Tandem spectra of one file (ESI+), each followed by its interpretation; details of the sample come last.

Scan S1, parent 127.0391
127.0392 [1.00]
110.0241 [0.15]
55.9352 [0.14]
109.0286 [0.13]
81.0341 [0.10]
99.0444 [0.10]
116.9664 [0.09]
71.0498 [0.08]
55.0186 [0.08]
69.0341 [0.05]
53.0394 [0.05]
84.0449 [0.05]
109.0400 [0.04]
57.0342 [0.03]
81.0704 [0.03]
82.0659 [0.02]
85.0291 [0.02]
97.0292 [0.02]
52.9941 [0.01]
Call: Ion formula C6H7O3+; adduct and structure open. Likely class: Pyrans. Estimated probability 1.00. Retention time: 0.4 min.
Fragment ions: 127.0392: precursor; 109.0286: C6H5O2+ (H2O lost); 99.0444: C5H7O2+ (CO lost); 97.0292: C5H5O2+ (CH2O lost); 85.0291: C4H5O2+ (C2H2O lost); 81.0341: C5H5O+ (CH2O2 lost); 71.0498: C4H7O+ (C2O2 lost); 69.0341: C4H5O+ (C2H2O2 lost); 57.0342: C3H5O+ (C3H2O2 lost); 55.0186: C3H3O+ (C3H4O2 lost); 53.0394: C4H5+ (C2H2O3 lost)

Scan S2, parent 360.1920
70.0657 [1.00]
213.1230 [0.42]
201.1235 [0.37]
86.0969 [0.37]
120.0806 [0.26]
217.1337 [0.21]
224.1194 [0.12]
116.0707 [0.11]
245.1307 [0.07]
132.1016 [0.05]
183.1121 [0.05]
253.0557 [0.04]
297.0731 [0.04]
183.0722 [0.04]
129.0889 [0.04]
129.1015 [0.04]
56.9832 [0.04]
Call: Likely Phe-Pro-Pro, NC(Cc1ccccc1)C(=O)N1CCCC1C(=O)N1CCCC1C(=O)O or a close isomer (C19H25N3O4, [M+H]+). Estimated probability 0.71. Retention time: 1.9 min.
Candidates for C19H25N3O4 [M+H]+, with the chance of each: Phe-Pro-Pro, NC(Cc1ccccc1)C(=O)N1CCCC1C(=O)N1CCCC1C(=O)O, p=71%; something else, p=29%
Fragment ions: 224.1194: C14H14N3+ (C5H12O4 lost); 217.1337: C13H17N2O+ (C6H9NO3 lost); 213.1230: C10H17N2O3+ (C9H9NO lost); 201.1235: C9H17N2O3+ (C10H9NO lost); 132.1016: C6H14NO2+; 120.0806: C8H10N+; 116.0707: C5H10NO2+; 86.0969: C5H12N+; 70.0657: C4H8N+

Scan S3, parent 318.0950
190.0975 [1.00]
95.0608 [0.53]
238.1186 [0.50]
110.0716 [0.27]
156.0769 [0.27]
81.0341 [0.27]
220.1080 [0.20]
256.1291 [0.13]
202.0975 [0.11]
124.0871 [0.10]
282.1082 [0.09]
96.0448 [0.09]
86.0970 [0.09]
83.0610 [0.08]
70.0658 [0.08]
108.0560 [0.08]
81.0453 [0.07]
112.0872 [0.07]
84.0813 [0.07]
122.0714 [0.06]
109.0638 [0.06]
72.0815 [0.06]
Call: Tentative composition C11H21KNO7+. This ion alone may not settle the call. Retention time: 0.3 min.

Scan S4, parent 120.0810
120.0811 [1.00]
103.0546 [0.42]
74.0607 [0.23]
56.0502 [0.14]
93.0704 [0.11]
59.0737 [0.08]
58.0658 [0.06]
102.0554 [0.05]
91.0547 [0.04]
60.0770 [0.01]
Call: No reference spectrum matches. No confident formula. Neutral losses: NH3 to 103.0546, HCN to 93.0704. Fragments with one fitting formula: 103.0546 C8H7+, 93.0704 C7H9+, 91.0547 C7H7+. Retention time: 0.3 min.

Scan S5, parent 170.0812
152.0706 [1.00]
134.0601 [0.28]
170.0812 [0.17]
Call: Likely pyridoxine, Cc1ncc(CO)c(CO)c1O or a close isomer (C8H11NO3, [M+H]+). Estimated probability 0.85. Retention time: 0.3 min.
Candidates for C8H11NO3 [M+H]+, with the chance of each: pyridoxine, Cc1ncc(CO)c(CO)c1O, p=46%; something else, p=54%
Fragment ions: 170.0812: precursor; 152.0706: C8H10NO2+ (H2O lost); 134.0601: C8H8NO+ (2 H2O lost)

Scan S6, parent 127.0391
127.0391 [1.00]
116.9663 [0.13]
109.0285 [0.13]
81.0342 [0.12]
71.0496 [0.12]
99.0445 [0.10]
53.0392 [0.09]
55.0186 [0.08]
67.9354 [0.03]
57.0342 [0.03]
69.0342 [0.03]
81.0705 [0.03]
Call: Ion formula C6H7O3+; adduct and structure open. Estimated probability 1.00. Retention time: 1.0 min.
Fragment ions: 127.0391: precursor; 109.0285: C6H5O2+ (H2O lost); 99.0445: C5H7O2+ (CO lost); 81.0342: C5H5O+ (CH2O2 lost); 71.0496: C4H7O+ (C2O2 lost); 69.0342: C4H5O+ (C2H2O2 lost); 57.0342: C3H5O+ (C3H2O2 lost); 55.0186: C3H3O+ (C3H4O2 lost); 53.0392: C4H5+ (C2H2O3 lost)

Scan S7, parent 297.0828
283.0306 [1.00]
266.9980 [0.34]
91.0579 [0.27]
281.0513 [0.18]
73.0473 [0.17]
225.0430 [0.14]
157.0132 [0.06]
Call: Probably not a sample metabolite as such: iron adduct ion, FeC10H25O4S+. Estimated probability 0.68. Retention time: 2.0 min.

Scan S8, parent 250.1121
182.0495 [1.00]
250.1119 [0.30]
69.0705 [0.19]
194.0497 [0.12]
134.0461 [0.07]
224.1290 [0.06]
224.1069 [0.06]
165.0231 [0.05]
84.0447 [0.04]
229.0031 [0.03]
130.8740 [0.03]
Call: Tentatively N-(3-methylbut-2-enyl)-2-methylsulfanyl-7H-purin-6-amine, CSc1nc(NCC=C(C)C)c2[nH]cnc2n1 (C11H15N5S, [M+H]+). Estimated probability 0.61. Retention time: 3.7 min.
Candidates for C11H15N5S [M+H]+, with the chance of each: N-(3-methylbut-2-enyl)-2-methylsulfanyl-7H-purin-6-amine, CSc1nc(NCC=C(C)C)c2[nH]cnc2n1, p=61%; something else, p=39%
Fragment ions: 250.1119: precursor; 194.0497: C7H8N5S+ (C4H8 lost); 182.0495: C6H8N5S+ (C5H8 lost); 165.0231: C6H5N4S+ (C5H11N lost); 134.0461: C5H4N5+ (C6H12S lost); 69.0705: C5H9+ (C6H7N5S lost)

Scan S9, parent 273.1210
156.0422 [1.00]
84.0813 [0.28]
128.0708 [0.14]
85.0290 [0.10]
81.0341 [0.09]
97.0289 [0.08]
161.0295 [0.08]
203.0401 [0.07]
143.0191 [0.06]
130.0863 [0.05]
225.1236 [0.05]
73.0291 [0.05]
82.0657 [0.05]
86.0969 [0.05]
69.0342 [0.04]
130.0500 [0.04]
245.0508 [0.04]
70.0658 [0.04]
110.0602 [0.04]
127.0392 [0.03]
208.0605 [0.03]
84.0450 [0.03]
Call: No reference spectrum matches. No confident formula. Fragments with one fitting formula: 130.0863 C6H12NO2+, 128.0708 C6H10NO2+, 97.0289 C5H5O2+, 85.0290 C4H5O2+, 84.0813 C5H10N+, 81.0341 C5H5O+. Commonly read as 84.0813 (lysine or pipecolate immonium), though other structures fit. Retention time: 0.3 min.

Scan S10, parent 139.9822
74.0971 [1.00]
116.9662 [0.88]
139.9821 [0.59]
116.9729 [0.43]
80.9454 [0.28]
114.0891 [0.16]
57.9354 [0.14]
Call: Likely inorganic or metal-containing ion. Estimated probability 0.80. Retention time: 4.0 min.

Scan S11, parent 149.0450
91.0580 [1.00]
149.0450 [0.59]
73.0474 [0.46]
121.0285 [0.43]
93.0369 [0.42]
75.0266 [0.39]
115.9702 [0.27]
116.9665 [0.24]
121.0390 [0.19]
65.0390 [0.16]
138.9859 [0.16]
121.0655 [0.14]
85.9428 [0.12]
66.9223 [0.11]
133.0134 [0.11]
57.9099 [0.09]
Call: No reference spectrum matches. No confident formula. Retention time: 1.0 min.

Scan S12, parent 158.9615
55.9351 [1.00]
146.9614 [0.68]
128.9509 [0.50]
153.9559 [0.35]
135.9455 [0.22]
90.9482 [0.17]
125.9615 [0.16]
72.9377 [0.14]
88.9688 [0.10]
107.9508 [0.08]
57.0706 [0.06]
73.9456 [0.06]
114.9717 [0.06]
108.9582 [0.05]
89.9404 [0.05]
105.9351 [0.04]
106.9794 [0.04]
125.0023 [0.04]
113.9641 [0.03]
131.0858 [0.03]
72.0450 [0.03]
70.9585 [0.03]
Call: Likely inorganic or metal-containing ion. Estimated probability 0.80. Retention time: 2.4 min.

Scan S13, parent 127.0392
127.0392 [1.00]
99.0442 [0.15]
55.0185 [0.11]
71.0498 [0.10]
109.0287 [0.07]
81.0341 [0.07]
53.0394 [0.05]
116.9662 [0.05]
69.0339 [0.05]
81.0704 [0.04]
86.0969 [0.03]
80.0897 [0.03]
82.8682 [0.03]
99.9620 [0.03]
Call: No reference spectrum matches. No confident formula. Neutral losses: H2O to 109.0287, CO to 99.0442, CH2O2 to 81.0341, C2H2O3 to 53.0394. Fragments with one fitting formula: 109.0287 C6H5O2+, 99.0442 C5H7O2+, 81.0341 C5H5O+, 71.0498 C4H7O+, 69.0339 C4H5O+. Retention time: 2.6 min.

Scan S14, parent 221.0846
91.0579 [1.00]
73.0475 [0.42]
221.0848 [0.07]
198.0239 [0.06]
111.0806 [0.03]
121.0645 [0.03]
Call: Likely metal adduct ion. This scan alone may not settle the call. Estimated probability 0.95. Retention time: 1.1 min.

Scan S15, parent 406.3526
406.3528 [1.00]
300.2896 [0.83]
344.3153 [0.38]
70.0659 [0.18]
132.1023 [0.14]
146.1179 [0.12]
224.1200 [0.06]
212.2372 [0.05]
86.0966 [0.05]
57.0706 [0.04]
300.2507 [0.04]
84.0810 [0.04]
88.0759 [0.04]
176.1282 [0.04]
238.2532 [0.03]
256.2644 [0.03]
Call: Tentatively CCCCCCCCCCCCN(CCOCCO)CCOCCOCCO or a related isomer (C22H47NO5, [M+H]+). Estimated probability 0.69. Retention time: 4.3 min.
Candidates for C22H47NO5 [M+H]+, with the chance of each: CCCCCCCCCCCCN(CCOCCO)CCOCCOCCO, p=69%; CCCCCCCCCCCCN(CCO)CCOCCOCCOCCO, p=3%; something else, p=28%
Fragment ions: 406.3528: precursor; 300.2896: C18H38NO2+ (C4H10O3 lost); 212.2372: C14H30N+ (C8H18O5 lost); 176.1282: C8H18NO3+; 146.1179: C7H16NO2+; 132.1023: C6H14NO2+; 88.0759: C4H10NO+; 86.0966: C5H12N+; 84.0810: C5H10N+; 70.0659: C4H8N+; 57.0706: C4H9+

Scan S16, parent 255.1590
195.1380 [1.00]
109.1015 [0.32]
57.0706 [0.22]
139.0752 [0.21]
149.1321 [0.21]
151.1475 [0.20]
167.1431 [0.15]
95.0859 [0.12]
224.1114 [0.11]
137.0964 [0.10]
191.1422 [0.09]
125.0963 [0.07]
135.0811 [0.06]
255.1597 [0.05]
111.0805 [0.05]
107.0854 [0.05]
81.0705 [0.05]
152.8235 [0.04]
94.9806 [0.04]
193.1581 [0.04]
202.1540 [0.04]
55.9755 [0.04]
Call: Ion C14H23O4+, likely [M+H]+ of C14H22O4; structure open. Estimated probability 0.89. Retention time: 4.4 min.
Fragment ions: 255.1597: precursor; 195.1380: C12H19O2+ (C2H4O2 lost); 193.1581: C13H21O+ (CH2O3 lost); 167.1431: C11H19O+ (C3H4O3 lost); 151.1475: C11H19+ (C3H4O4 lost); 149.1321: C11H17+ (C3H6O4 lost); 139.0752: C8H11O2+ (C6H12O2 lost); 137.0964: C9H13O+ (C5H10O3 lost); 135.0811: C9H11O+ (C5H12O3 lost); 125.0963: C8H13O+ (C6H10O3 lost); 111.0805: C7H11O+ (C7H12O3 lost); 109.1015: C8H13+ (C6H10O4 lost); 107.0854: C8H11+ (C6H12O4 lost); 95.0859: C7H11+ (C7H12O4 lost); 81.0705: C6H9+ (C8H14O4 lost); 57.0706: C4H9+ (C10H14O4 lost)

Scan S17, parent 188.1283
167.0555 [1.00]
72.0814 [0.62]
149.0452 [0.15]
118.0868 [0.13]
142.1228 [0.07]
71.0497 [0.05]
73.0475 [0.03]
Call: Ion C9H18NO3+, likely [M+H]+ of C9H17NO3; structure open. Some main peaks are unassigned, so the spectrum may be mixed. Retention time: 1.8 min.

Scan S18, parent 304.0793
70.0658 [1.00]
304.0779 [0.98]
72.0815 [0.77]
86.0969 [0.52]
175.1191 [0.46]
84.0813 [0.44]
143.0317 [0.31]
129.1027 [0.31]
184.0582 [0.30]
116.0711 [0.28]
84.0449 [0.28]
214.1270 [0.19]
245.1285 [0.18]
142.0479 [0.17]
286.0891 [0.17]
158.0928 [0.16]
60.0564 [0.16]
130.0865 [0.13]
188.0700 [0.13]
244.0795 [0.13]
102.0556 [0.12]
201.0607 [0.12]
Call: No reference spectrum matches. No confident formula. Fragments with one fitting formula: 158.0928 C6H12N3O2+, 130.0865 C6H12NO2+, 129.1027 C6H13N2O+, 116.0711 C5H10NO2+, 102.0556 C4H8NO2+, 86.0969 C5H12N+, 84.0813 C5H10N+, 84.0449 C4H6NO+, 72.0815 C4H10N+, 70.0658 C4H8N+. Commonly read as 86.0969 (leucine or isoleucine immonium), 84.0813 (lysine or pipecolate immonium), 84.0449 (glutamate or glutamine fragment), though other structures fit. Retention time: 0.3 min.

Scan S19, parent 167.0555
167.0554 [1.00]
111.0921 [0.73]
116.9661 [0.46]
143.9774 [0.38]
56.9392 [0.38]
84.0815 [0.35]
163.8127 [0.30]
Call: Likely inorganic or metal-containing ion. This scan alone may not settle the call. Estimated probability 0.78. Retention time: 1.3 min.

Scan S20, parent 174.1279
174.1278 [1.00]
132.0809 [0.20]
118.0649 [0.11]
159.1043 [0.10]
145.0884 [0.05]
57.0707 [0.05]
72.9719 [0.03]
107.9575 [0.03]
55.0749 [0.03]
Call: Likely 2,2,4-Trimethyl-1,2-dihydroquinoline, CC1=CC(C)(C)Nc2ccccc21 or a close isomer (C12H15N, [M+H]+). Estimated probability 0.73. Retention time: 0.9 min.
Candidates for C12H15N [M+H]+, with the chance of each: 2,2,4-Trimethyl-1,2-dihydroquinoline, CC1=CC(C)(C)Nc2ccccc21, p=48%; something else, p=52%
Fragment ions: 174.1278: precursor; 159.1043: C11H13N+•; 145.0884: C10H11N+•; 132.0809: C9H10N+ (C3H6 lost); 118.0649: C8H8N+ (C4H8 lost); 57.0707: C4H9+ (C8H7N lost)

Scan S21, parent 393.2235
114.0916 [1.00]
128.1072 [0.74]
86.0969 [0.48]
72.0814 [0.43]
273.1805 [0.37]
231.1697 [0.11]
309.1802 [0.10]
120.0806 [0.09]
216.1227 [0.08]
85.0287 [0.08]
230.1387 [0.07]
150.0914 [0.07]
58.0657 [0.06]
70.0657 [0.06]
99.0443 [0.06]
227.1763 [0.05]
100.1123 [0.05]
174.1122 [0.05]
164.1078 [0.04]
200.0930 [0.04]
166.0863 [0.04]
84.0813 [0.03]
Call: Ion C17H33N2O8+, likely [M+H]+ of C17H32N2O8; structure open. Likely class: Carboxylic acids and derivatives. Estimated probability 0.85. Retention time: 2.0 min.
Fragment ions: 273.1805: C13H25N2O4+ (C4H8O4 lost); 230.1387: C11H20NO4+ (C6H13NO4 lost); 227.1763: C12H23N2O2+ (C5H10O6 lost); 216.1227: C10H18NO4+ (C7H15NO4 lost); 174.1122: C8H16NO3+; 164.1078: C10H14NO+; 150.0914: C9H12NO+; 128.1072: C7H14NO+; 120.0806: C8H10N+; 114.0916: C6H12NO+; 100.1123: C6H14N+; 99.0443: C5H7O2+; 86.0969: C5H12N+; 85.0287: C4H5O2+; 72.0814: C4H10N+; 70.0657: C4H8N+; 58.0657: C3H8N+

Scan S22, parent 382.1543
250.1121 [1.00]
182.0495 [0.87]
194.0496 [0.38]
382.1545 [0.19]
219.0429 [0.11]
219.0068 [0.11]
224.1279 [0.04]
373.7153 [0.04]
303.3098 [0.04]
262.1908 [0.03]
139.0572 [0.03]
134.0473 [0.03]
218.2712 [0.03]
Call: Likely CSc1nc(NCC=C(C)C)c2ncn(C3OC(CO)C(O)C3O)c2n1 (C16H23N5O4S, [M+H]+). Likely class: Purine nucleosides. Estimated probability 0.76. Retention time: 4.0 min.
Candidates for C16H23N5O4S [M+H]+, with the chance of each: CSc1nc(NCC=C(C)C)c2ncn(C3OC(CO)C(O)C3O)c2n1, p=76%; something else, p=24%
Fragment ions: 382.1545: precursor; 250.1121: C11H16N5S+ (*n1cnc2c(NCC=C(C)C)nc(SC)nc21); 224.1279: C12H18NO3+ (C4H6N4OS lost); 194.0496: C7H8N5S+ (C9H16O4 lost)

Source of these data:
The study covers: Botrytis cinerea, Bacillus subtilis
Instrument: Q Exactive HF
Study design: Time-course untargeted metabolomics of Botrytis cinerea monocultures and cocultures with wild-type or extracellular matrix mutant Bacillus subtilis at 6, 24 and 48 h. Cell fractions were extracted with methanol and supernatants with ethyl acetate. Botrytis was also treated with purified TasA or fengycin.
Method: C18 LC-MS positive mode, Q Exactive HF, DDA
Title: Botrytis-Bacillus - Interaction
